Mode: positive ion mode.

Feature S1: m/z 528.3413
44.0497 ... 145 C2H6N+
86.0961 ... 143 C5H12N+
104.1067 ... 854 C5H14NO+
287.1611 ... 212
289.1744 ... 96
305.1695 ... 290
307.1853 ... 204
387.2891 ... 289 C25H39O3+
469.2674 ... 1000 C23H43NaO6P+
528.3394 ... 467 C26H52NNaO6P+ precursor
Result: Likely the lipid LPC O-18:2 (C26H52NO6P, [M+Na]+). Confidence 0.74.

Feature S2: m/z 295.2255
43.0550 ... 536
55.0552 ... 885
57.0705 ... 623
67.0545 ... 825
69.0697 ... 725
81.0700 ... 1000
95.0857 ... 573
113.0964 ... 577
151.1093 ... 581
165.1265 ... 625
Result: Low-mass fragments fit 113.0964 C7H13O+, 95.0857 C7H11+, 81.0700 C6H9+, 69.0697 C5H9+, 67.0545 C5H7+, 57.0705 C4H9+, 43.0550 C3H7+.

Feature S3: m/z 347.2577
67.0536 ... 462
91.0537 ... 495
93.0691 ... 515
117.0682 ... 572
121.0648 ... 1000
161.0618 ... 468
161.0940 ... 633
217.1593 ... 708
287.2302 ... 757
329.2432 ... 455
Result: The ion is C22H35O3+.

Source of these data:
Source: Homo sapiens
Acquired on: 6545 Q-TOF LC/MS
Title: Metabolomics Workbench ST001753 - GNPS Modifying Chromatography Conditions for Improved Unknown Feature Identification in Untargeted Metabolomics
Tags: GNPS
